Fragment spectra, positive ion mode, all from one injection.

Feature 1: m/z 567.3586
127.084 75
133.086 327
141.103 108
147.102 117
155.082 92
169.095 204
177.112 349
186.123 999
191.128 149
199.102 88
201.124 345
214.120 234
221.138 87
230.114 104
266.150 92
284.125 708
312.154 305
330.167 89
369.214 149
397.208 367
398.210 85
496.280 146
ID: Fragments with one fitting formula: 155.082 C7H11N2O2+, 147.102 C7H15O3+, 133.086 C6H13O3+. No confident formula. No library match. RT 6.8 min.

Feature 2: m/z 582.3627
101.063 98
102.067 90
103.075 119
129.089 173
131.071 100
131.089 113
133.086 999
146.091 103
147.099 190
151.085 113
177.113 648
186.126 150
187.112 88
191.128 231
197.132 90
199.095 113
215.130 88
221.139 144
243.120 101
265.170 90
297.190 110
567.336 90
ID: Fragments with one fitting formula: 133.086 C6H13O3+, 131.071 C6H11O3+. No confident formula. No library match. RT 6.8 min.

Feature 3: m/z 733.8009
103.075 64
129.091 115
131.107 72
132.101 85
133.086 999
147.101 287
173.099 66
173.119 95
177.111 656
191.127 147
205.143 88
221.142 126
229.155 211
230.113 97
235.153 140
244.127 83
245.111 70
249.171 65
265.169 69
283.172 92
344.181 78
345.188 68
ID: Fragments with one fitting formula: 133.086 C6H13O3+, 131.107 C7H15O2+, 129.091 C7H13O2+. No confident formula. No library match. RT 6.8 min.

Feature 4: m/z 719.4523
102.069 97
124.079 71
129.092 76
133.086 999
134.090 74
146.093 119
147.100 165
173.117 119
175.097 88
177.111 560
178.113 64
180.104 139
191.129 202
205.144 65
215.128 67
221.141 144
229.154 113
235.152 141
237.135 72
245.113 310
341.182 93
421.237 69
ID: Fragments with one fitting formula: 133.086 C6H13O3+, 129.092 C7H13O2+. No confident formula. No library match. RT 6.9 min.

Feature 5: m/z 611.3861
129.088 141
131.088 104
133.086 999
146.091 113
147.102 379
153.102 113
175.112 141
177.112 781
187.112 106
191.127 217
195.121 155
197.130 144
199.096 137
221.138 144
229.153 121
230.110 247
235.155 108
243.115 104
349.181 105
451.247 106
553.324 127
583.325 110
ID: Fragments with one fitting formula: 153.102 C8H13N2O+, 147.102 C7H15O3+, 133.086 C6H13O3+. No confident formula. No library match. RT 6.8 min.

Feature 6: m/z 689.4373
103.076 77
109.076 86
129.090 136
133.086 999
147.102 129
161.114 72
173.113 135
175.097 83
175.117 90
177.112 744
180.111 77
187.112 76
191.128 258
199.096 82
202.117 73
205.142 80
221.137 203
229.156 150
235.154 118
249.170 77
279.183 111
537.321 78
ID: Fragments with one fitting formula: 147.102 C7H15O3+, 133.086 C6H13O3+, 109.076 C6H9N2+. No confident formula. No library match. RT 6.9 min.

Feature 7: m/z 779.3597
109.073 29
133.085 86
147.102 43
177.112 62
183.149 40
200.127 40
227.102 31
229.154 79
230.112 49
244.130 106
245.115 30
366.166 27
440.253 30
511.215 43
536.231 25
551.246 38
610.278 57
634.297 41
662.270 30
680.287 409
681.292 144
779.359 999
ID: Tentative composition C37H52N6NaO11+. Another ion of the same compound would help confirm this. Confidence 0.71. RT 6.8 min.
Peak formulas, by exact mass: 109.073 C4H10N2Na+; 147.102 C7H15O3+; 183.149 C10H19N2O+; 200.127 C10H18NO3+; 229.154 C11H21N2O3+; 536.231 C22H35N5NaO9+; 680.287 C32H43N5NaO10+ (loss of C5H9NO); 779.359 C37H52N6NaO11+ (precursor)

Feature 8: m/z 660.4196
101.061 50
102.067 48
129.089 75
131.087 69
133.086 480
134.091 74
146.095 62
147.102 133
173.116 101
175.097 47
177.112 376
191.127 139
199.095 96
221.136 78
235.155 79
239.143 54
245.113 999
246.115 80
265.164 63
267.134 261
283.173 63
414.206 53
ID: Fragments with one fitting formula: 147.102 C7H15O3+, 133.086 C6H13O3+. No confident formula. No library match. RT 6.9 min.

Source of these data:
Organism or sample type: Cutibacterium acnes
MS platform: maXis
This injection: strain: KPA171202; treatment: monoculture; extract: methanol-water (4:1); medium: BHI with XAD16; material: culture XAD16 extract; setting: anaerobic; method: C18 reversed phase, maXis Q-TOF, ESI positive
Project: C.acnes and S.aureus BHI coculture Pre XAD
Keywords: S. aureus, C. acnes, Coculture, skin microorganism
